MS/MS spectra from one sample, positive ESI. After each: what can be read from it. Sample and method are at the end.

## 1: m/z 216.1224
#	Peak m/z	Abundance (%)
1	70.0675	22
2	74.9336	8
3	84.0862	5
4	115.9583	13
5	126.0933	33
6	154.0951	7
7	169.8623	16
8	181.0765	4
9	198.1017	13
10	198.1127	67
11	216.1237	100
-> Ion formula C10H18NO4+; adduct and structure open. A better scan would help confirm this. tR 25.0 min.

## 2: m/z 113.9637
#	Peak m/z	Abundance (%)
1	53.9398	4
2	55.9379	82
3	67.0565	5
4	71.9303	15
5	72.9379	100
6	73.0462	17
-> Reads as inorganic or metal-containing ion. Estimated probability 0.80. tR 25.0 min.

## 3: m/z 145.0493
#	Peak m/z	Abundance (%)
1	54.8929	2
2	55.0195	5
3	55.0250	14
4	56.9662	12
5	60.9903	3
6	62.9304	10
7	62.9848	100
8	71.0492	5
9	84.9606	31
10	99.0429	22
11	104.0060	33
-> Ion formula probably C6H9O4+. Some main peaks are unassigned, so the spectrum may be mixed. tR 25.0 min.

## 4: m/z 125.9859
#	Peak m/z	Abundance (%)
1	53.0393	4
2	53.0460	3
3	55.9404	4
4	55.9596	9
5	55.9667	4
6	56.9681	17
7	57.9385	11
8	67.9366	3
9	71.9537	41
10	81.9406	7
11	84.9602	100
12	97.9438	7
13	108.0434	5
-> Reads as inorganic or metal-containing ion. Estimated probability 0.80. tR 25.0 min.

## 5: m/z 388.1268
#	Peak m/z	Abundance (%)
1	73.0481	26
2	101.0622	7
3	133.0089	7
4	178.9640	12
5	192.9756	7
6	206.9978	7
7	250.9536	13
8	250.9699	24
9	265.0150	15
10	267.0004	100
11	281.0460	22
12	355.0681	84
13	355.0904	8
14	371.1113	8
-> Reads as siloxane background ion. Estimated probability 0.95. tR 25.0 min.

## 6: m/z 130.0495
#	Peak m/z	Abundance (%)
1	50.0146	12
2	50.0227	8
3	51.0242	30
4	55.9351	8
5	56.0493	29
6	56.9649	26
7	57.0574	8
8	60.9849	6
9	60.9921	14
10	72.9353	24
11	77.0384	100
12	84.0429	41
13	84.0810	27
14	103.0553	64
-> Ion formula C5H8NO3+; adduct and structure open. tR 25.1 min.

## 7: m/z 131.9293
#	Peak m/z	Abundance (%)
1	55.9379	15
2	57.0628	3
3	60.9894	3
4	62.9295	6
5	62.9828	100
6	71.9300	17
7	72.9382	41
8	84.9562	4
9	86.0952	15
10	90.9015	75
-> Reads as inorganic or metal-containing ion. Estimated probability 0.80. tR 25.1 min.

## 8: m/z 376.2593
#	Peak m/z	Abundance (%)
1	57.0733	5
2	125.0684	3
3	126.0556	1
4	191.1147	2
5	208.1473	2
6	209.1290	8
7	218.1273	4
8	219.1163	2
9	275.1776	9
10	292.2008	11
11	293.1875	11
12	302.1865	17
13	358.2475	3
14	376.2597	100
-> [M+H]+ of C21H33N3O3; best candidate, uncertain: CC(C)(C)C(=O)Nc1cc(NC(=O)C(C)(C)C)cc(NC(=O)C(C)(C)C)c1. Likely class: Benzene and substituted derivatives. Estimated probability 0.68. tR 25.1 min.
Structure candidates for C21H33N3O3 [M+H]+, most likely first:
- CC(C)(C)C(=O)Nc1cc(NC(=O)C(C)(C)C)cc(NC(=O)C(C)(C)C)c1: 0.68
- none of these: 0.32
Peak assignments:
- 126.0556 = C6H8NO2+
- 208.1473 = C13H20O2+•
- 209.1290 = C11H17N2O2+
- 275.1776 = C16H23N2O2+
- 292.2008 = C16H26N3O2+
- 293.1875 = C16H25N2O3+
- 302.1865 = C17H24N3O2+
- 358.2475 = C21H32N3O2+
- 376.2597 = precursor

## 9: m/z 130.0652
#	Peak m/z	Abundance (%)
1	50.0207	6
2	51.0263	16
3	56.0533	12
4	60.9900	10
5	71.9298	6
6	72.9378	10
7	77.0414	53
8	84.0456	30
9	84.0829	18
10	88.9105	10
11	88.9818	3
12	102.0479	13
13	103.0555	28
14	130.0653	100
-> Ion formula probably C9H8N+. The call may need more than this one scan. Some main peaks are unassigned, so the spectrum may be mixed. tR 25.2 min.

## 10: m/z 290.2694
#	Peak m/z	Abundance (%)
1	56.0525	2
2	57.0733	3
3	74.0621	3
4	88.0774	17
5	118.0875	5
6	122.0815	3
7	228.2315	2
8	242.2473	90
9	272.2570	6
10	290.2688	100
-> C16H36NO3+; most likely C16H35NO3 as [M+H]+. No structure assigned. Likely class: Organonitrogen compounds. Estimated probability 0.80. tR 25.2 min.
Structure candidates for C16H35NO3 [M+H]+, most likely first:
- N,N-bis(2-hydroxyethyl)dodecan-1-amine oxide, CCCCCCCCCCCC[N+]([O-])(CCO)CCO: 0.46
- none of these: 0.54
Peak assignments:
- 118.0875 = C5H12NO2+
- 242.2473 = C15H32NO+
- 272.2570 = C16H34NO2+
- 290.2688 = precursor

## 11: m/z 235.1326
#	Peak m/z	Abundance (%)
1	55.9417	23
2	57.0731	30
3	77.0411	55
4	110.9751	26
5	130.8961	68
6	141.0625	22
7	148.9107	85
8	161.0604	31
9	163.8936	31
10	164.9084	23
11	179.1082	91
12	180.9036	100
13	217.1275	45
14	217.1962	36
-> C14H19O3+; most likely C14H18O3 as [M+H]+. No structure assigned. Some main peaks are unassigned, so the spectrum may be mixed. tR 25.3 min.

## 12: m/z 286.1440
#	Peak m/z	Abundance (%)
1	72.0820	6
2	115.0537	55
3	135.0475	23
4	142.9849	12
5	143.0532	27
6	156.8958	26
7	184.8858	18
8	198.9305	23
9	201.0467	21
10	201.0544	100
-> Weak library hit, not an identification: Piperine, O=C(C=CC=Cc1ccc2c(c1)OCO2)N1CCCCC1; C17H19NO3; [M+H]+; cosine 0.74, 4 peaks. Candidate ion formulas, none certain: C17H20NO3+, score 0.66. The first would be C17H19NO3 as [M+H]+. Under C17H20NO3+: assigned ions: 201.0544 C12H9O3+, 115.0537 C9H7+, 72.0820 C4H10N+. tR 25.3 min.

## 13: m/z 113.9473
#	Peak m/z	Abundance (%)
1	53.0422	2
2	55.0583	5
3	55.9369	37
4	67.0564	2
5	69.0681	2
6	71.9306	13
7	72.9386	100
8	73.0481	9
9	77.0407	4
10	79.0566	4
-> Reads as inorganic or metal-containing ion. Estimated probability 0.80. tR 25.4 min.

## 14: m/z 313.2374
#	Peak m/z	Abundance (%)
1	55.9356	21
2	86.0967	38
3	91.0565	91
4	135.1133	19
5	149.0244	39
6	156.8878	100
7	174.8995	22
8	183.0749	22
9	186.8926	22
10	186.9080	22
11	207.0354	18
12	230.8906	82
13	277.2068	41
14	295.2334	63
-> By mass alone: 86.0967 C5H12N+. Often a marker: 86.0967 (leucine or isoleucine immonium); isomers are possible. tR 25.4 min.

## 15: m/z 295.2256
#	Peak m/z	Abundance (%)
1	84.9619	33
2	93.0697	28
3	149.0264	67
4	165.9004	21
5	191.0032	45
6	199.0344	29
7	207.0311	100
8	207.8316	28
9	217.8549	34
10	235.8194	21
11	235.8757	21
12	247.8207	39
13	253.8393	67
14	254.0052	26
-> Ion formula probably C18H31O3+. The call may need more than this one scan. Some main peaks are unassigned, so the spectrum may be mixed. tR 25.4 min.

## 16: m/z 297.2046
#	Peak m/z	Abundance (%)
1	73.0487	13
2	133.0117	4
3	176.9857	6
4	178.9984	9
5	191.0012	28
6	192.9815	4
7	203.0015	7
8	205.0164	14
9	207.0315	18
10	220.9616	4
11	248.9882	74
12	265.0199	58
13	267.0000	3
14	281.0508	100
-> Reads as siloxane background ion. A better scan would help confirm this. Estimated probability 0.93. tR 25.5 min.

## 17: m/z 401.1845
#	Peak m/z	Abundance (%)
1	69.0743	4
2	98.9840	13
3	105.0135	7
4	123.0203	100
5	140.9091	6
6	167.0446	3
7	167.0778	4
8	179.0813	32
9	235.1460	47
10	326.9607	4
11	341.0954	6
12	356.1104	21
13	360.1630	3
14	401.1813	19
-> Probably not a sample metabolite as such: calcium adduct ion, CaC18H33O7+. Estimated probability 0.55. tR 25.5 min.

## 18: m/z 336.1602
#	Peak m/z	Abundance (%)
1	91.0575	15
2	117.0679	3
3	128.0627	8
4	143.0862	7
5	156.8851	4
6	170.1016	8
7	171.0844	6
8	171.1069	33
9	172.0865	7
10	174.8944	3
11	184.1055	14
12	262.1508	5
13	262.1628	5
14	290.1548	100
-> Losses from the precursor: CH2O2 to 290.1548. By mass alone: 143.0862 C11H11+. tR 25.6 min.

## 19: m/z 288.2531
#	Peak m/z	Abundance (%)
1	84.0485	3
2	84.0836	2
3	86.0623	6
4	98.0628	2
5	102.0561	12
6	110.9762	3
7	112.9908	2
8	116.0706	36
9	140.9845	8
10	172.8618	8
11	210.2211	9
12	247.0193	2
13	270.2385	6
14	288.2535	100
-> C16H34NO3+; most likely C16H33NO3 as [M+H]+. No structure assigned. Estimated probability 0.83. tR 25.6 min.
Peak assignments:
- 102.0561 = C4H8NO2+
- 116.0706 = C5H10NO2+
- 210.2211 = C14H28N+
- 288.2535 = precursor

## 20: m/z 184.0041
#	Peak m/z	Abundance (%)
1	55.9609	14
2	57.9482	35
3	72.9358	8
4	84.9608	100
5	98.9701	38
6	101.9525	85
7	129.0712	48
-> Reads as inorganic or metal-containing ion. Estimated probability 0.80. tR 25.7 min.

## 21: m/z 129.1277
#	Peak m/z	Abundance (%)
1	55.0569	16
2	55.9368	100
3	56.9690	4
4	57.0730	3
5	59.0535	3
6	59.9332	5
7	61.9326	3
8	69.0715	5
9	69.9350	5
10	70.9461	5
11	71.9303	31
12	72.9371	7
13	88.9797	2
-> C8H17O+; most likely C8H16O as [M+H]+. No structure assigned. Some main peaks are unassigned, so the spectrum may be mixed. tR 25.7 min.

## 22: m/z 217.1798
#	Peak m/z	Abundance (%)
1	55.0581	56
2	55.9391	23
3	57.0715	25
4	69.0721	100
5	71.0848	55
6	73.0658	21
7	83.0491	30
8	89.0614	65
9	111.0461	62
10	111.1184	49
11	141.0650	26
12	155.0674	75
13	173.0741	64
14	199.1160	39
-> Ion formula C12H25O3+; adduct and structure open. A better scan would help confirm this. Some main peaks are unassigned, so the spectrum may be mixed. tR 25.7 min.

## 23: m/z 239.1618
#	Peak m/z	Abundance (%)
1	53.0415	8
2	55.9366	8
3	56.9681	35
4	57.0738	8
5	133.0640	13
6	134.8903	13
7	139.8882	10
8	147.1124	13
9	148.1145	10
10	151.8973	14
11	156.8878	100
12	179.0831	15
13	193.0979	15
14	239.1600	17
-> Ion formula C12H24NaO3+; adduct and structure open. Another ion of the same compound would help confirm this. Some main peaks are unassigned, so the spectrum may be mixed. tR 25.7 min.

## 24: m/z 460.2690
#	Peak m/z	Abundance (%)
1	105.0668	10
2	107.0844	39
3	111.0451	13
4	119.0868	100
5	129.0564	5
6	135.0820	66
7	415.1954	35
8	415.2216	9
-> Ion formula C26H38NO6+; adduct and structure open. A better scan would help confirm this. tR 25.7 min.

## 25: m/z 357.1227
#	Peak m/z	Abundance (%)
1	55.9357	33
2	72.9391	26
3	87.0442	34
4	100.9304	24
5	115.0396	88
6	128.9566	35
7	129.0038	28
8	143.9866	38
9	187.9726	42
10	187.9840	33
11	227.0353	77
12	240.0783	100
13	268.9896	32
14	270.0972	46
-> By mass alone: 115.0396 C5H7O3+, 87.0442 C4H7O2+. tR 25.8 min.

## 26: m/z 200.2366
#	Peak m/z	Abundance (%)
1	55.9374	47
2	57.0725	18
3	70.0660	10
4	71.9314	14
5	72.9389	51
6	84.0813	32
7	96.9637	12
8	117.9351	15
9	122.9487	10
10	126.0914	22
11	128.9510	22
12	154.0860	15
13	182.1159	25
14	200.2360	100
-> Ion formula probably C13H30N+. Some main peaks are unassigned, so the spectrum may be mixed. tR 25.8 min.

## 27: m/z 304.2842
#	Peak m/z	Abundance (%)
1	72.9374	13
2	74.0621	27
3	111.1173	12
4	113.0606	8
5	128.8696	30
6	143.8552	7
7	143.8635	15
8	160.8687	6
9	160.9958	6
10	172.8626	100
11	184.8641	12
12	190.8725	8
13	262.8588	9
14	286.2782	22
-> Ion formula probably C17H38NO3+. Some main peaks are unassigned, so the spectrum may be mixed. tR 26.0 min.

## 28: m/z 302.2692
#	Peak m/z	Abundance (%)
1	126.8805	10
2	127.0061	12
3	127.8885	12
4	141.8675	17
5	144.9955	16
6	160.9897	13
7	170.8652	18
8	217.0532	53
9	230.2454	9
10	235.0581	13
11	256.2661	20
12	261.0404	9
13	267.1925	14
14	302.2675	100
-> Ion formula probably C17H36NO3+. tR 26.0 min.

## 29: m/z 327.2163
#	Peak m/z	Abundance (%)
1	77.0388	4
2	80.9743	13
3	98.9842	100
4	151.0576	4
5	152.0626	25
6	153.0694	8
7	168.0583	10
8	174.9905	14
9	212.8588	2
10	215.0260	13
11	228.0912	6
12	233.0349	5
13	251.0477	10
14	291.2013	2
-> Ion formula probably C18H31O5+. The call may need more than this one scan. Some main peaks are unassigned, so the spectrum may be mixed. tR 26.1 min.

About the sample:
Source given for the study: vinegar
Instrument: Agilent 5977B,  TripleTOF5600
Sample: material: commercial vinegar
Project: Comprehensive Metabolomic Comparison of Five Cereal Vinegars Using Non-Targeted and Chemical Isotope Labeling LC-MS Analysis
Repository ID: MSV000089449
